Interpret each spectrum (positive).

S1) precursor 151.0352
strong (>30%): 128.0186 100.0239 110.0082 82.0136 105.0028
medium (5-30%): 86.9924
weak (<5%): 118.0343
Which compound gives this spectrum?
Likely magnesium adduct ion: MgC5H7N2O2+. RT = 0.6 min

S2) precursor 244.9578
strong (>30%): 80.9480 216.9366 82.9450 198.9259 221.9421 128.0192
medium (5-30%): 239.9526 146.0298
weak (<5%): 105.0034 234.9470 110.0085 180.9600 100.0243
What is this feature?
Likely inorganic or metal-containing ion. RT = 0.6 min

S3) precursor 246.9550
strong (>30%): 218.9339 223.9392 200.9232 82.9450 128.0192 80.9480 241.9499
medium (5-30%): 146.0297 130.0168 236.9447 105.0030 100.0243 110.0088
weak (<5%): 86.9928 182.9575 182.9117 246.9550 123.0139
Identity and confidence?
Likely inorganic or metal-containing ion. RT = 0.6 min

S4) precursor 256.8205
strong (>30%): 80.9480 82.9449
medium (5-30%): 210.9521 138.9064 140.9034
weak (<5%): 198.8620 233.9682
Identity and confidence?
Likely inorganic or metal-containing ion. RT = 0.6 min

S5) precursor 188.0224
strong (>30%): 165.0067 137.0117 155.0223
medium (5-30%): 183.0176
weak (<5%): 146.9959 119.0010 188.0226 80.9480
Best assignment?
Likely calcium adduct ion: CaC5H10NO4+. RT = 0.7 min

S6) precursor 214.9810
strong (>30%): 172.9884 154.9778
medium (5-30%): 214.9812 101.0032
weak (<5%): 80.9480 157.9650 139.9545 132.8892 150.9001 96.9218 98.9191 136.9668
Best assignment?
Likely inorganic or metal-containing ion. RT = 0.8 min

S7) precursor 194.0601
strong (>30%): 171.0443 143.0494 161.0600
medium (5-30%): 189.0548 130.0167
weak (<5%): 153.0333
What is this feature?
Likely calcium adduct ion: CaC7H12N3O+. RT = 0.8 min

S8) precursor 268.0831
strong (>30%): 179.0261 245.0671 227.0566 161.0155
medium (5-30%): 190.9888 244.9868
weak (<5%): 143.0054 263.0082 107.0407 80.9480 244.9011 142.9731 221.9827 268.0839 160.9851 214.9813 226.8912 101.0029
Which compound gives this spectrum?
Likely calcium adduct ion: CaC9H19NO4Na+. RT = 0.8 min

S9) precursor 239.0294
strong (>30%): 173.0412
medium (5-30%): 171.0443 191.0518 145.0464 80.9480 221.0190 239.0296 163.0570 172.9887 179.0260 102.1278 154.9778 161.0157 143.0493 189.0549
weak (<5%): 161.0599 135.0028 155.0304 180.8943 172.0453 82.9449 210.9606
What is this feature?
Neutral losses: H2O to 221.0190. RT = 0.9 min

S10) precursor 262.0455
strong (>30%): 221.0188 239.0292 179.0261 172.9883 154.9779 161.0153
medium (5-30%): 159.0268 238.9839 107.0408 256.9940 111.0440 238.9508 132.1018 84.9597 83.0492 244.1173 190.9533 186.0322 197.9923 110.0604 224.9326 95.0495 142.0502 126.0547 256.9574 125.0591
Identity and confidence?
By mass alone: 142.0502 C6H8NO3+, 126.0547 C6H8NO2+, 111.0440 C6H7O2+, 110.0604 C6H8NO+, 83.0492 C5H7O+. RT = 0.9 min

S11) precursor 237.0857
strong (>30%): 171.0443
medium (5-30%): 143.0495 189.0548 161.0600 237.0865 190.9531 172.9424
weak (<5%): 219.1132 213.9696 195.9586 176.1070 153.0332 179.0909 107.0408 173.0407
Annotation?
Likely calcium adduct ion: CaC11H19NS+. RT = 0.9 min

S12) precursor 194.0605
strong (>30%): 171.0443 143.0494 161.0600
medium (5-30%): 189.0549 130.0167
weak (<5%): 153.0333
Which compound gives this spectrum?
Likely calcium adduct ion: CaC7H12N3O+. RT = 0.9 min

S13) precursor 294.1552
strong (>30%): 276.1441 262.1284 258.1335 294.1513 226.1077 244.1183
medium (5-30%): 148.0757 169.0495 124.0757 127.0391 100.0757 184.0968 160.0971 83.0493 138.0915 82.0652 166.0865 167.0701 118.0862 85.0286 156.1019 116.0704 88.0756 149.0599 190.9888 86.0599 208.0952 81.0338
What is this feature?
Best ion formula, uncertain: C12H24NO7+. RT = 0.9 min.
Annotated peaks: m/z 81.0338 C5H5O+; m/z 82.0652 C5H8N+; m/z 83.0493 C5H7O+; m/z 85.0286 C4H5O2+; m/z 86.0599 C4H8NO+; m/z 88.0756 C4H10NO+; m/z 100.0757 C5H10NO+; m/z 116.0704 C5H10NO2+; m/z 118.0862 C5H12NO2+; m/z 124.0757 C7H10NO+; m/z 127.0391 C6H7O3+; m/z 138.0915 C8H12NO+; m/z 148.0757 C9H10NO+; m/z 149.0599 C9H9O2+; m/z 156.1019 C8H14NO2+; m/z 160.0971 C7H14NO3+; m/z 166.0865 C9H12NO2+; m/z 167.0701 C9H11O3+; m/z 184.0968 C9H14NO3+; m/z 226.1077 C11H16NO4+; m/z 244.1183 C11H18NO5+; m/z 258.1335 C12H20NO5+; m/z 262.1284 C11H20NO6+; m/z 276.1441 C12H22NO6+; m/z 294.1513 precursor
Ranked candidates for C12H23NO7 [M+H]+: COC1OC(CO)C(O)C(O)C1CC1NCC(O)C1O (13%); something else (87%)

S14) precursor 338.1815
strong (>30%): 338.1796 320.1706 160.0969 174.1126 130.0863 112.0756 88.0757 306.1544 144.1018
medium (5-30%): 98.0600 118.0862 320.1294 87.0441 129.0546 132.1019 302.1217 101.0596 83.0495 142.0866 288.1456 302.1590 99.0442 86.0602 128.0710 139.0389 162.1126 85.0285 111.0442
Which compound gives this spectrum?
Ion C14H28NO8+, likely [M+H]+ of C14H27NO8; structure open. RT = 0.9 min.
Annotated peaks: m/z 83.0495 C5H7O+; m/z 85.0285 C4H5O2+; m/z 86.0602 C4H8NO+; m/z 87.0441 C4H7O2+; m/z 88.0757 C4H10NO+; m/z 98.0600 C5H8NO+; m/z 99.0442 C5H7O2+; m/z 101.0596 C5H9O2+; m/z 111.0442 C6H7O2+; m/z 112.0756 C6H10NO+; m/z 118.0862 C5H12NO2+; m/z 128.0710 C6H10NO2+; m/z 129.0546 C6H9O3+; m/z 130.0863 C6H12NO2+; m/z 132.1019 C6H14NO2+; m/z 139.0389 C7H7O3+; m/z 142.0866 C7H12NO2+; m/z 144.1018 C7H14NO2+; m/z 160.0969 C7H14NO3+; m/z 162.1126 C7H16NO3+; m/z 174.1126 C8H16NO3+; m/z 302.1590 C14H24NO6+; m/z 306.1544 C13H24NO7+; m/z 320.1706 C14H26NO7+; m/z 338.1796 precursor

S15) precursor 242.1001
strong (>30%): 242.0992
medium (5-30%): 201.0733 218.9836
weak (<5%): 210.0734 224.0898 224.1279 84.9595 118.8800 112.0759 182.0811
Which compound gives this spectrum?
Best ion formula, uncertain: C9H17NNaO5+. A better scan would help confirm this. RT = 1.0 min.
Annotated peaks: m/z 112.0759 C6H10NO+; m/z 182.0811 C9H12NO3+; m/z 201.0733 C7H14NaO5+; m/z 210.0734 C8H13NNaO4+; m/z 224.0898 C9H15NNaO4+; m/z 242.0992 precursor

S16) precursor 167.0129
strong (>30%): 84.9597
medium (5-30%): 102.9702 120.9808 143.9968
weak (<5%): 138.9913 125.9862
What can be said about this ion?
Likely inorganic or metal-containing ion. RT = 1.0 min

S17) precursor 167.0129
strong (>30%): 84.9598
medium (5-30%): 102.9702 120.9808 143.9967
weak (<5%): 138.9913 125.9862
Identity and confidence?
Likely inorganic or metal-containing ion. RT = 1.1 min

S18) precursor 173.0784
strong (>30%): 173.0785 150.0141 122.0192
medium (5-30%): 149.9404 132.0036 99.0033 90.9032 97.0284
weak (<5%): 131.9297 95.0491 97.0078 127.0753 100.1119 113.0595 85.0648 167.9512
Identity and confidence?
Best ion formula, uncertain: C6H14NaO4+. A better scan would help confirm this. Some main peaks are unassigned, so the spectrum may be mixed. RT = 1.1 min

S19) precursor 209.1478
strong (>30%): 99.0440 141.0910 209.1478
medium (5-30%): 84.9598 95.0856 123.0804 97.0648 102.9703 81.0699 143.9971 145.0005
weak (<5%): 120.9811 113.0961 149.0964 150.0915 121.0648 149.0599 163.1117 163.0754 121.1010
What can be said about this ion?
No confident match or formula. RT = 1.2 min

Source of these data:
Source given for the study: environmental samples
Acquired on: Q Exactive
Study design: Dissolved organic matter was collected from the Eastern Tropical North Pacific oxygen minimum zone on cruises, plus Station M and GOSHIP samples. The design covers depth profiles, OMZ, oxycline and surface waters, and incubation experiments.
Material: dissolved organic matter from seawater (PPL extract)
Extract: solid phase extraction (PPL), methanol
Method: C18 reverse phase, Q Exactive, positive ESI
Title: Lab ETNP 2017 and 2018
Accession: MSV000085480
